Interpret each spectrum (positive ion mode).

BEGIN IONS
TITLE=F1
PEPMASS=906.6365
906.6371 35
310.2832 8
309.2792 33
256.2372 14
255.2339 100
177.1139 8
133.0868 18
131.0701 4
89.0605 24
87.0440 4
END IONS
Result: Ion formula probably C62H84NO4+. This ion alone may not settle the call. Elutes at 6.8 min.

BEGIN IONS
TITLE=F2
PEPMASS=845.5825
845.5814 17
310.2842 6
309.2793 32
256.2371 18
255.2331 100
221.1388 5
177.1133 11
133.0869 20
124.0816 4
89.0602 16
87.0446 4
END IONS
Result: Ion formula probably C42H85O16+. This ion alone may not settle the call. Elutes at 6.8 min.

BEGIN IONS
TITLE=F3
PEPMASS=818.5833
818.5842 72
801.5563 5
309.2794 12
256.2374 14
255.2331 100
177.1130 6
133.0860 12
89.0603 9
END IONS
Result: Ion formula probably C40H84NO15+. This scan alone may not settle the call. Elutes at 6.8 min.

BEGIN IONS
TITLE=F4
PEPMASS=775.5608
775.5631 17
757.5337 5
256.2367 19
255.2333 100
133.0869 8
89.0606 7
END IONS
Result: Ion formula probably C39H81O14+. What was isolated is the M+2 isotope of that ion. Elutes at 6.8 min.

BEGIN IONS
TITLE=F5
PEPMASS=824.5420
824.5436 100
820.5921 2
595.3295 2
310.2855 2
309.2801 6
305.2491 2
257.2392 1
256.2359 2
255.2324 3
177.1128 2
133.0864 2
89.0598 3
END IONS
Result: Low-mass fragments fit 89.0598 C4H9O2+. Possible markers: 89.0598 (polyethylene glycol unit). Elutes at 6.8 min.

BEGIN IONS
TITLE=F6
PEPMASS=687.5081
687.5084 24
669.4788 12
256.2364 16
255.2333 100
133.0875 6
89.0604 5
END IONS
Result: Ion formula probably C35H73O12+. What was isolated is the M+2 isotope of that ion. Elutes at 6.9 min.

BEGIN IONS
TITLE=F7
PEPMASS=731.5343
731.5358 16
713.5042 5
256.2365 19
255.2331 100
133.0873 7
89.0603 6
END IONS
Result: Ion formula probably C37H77O13+. What was isolated is the M+2 isotope of that ion. Elutes at 6.9 min.

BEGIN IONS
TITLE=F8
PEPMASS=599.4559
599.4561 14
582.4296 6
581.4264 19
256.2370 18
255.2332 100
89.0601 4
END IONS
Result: Ion formula probably C31H65O10+. What was isolated is the M+2 isotope of that ion. Elutes at 6.9 min.

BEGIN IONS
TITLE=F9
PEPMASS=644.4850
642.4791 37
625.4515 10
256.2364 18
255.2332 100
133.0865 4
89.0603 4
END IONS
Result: Ion formula probably C34H71KNO7+. This ion alone may not settle the call. Elutes at 6.9 min.

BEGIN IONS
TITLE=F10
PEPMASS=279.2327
279.2333 100 precursor
261.2197 7 C18H29O+
243.2099 2 C18H27+
223.1661 2
219.2079 2
209.1594 4
201.1687 2
195.1365 3 C12H19O2+
191.1464 2
187.1512 3
179.1433 2 C12H19O+
165.1626 3 C12H21+
165.1299 2
163.1500 3
159.1219 2
151.1469 3 C11H19+
151.1084 2
149.1374 4
138.1359 2
137.1331 18 C10H17+
137.0970 2
134.1052 2
131.0928 2
123.1168 25 C9H15+
121.0984 2
120.0885 2
110.1040 2
109.1012 30 C8H13+
107.0862 4 C8H11+
97.1013 5 C7H13+
97.0656 2 C6H9O+
95.0863 27 C7H11+
91.0599 2
82.0717 2
81.0703 19 C6H9+
79.0540 2 C6H7+
END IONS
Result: Likely the lipid FA 18:3 (C18H30O2, [M+H]+). Elutes at 6.9 min.

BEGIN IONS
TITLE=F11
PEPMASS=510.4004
510.3993 9 precursor
494.3794 4
493.3754 14 C26H53O8+
256.2366 20
255.2328 100 C16H31O2+
END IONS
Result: Tentatively CCCCCCCCCCCCCC(=O)OCCOCCOCCOCCOCCOCCO or a related isomer (C26H52O8, [M+NH4]+). Likely class: Fatty Acyls. Elutes at 7.0 min.
Possible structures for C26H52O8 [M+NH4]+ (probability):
CCCCCCCCCCCCCC(=O)OCCOCCOCCOCCOCCOCCO (0.60)
something else (0.40)

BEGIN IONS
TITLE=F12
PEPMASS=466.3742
449.3494 11
256.2354 19
255.2328 100 C16H31O2+
END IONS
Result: Tentatively CCCCCCCCCCCCCC(=O)OCCOCCOCCOCCOCCO or a related isomer (C24H48O7, [M+NH4]+). Likely class: Fatty Acyls. Elutes at 7.0 min.
Possible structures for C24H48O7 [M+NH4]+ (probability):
CCCCCCCCCCCCCC(=O)OCCOCCOCCOCCOCCO (0.67)
something else (0.33)

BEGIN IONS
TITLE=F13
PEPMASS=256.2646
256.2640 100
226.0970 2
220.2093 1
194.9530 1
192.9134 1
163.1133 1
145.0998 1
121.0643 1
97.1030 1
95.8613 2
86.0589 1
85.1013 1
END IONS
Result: The ion is C16H34NO+. This scan alone may not settle the call. Elutes at 7.0 min.

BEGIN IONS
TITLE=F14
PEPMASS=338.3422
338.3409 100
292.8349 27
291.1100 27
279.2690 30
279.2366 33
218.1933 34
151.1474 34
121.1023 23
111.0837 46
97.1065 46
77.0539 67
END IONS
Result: The ion is C22H44NO+. This scan alone may not settle the call. Elutes at 7.1 min.

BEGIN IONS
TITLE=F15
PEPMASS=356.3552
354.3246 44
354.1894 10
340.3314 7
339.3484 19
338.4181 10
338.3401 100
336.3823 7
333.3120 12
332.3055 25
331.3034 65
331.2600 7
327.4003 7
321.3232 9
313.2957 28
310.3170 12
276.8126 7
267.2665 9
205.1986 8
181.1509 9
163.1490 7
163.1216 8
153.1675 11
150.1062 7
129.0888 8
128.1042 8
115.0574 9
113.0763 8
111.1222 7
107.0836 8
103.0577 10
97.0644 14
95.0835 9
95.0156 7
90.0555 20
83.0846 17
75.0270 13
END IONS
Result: Low-mass fragments fit 90.0555 C3H8NO2+, 83.0846 C6H11+. Elutes at 7.1 min.

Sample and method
Source: Homo sapiens
Acquired on: maXis
Study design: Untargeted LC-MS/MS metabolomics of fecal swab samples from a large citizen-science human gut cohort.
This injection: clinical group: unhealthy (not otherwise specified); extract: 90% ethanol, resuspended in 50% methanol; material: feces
Title: AmericanGut3K dataset
Repository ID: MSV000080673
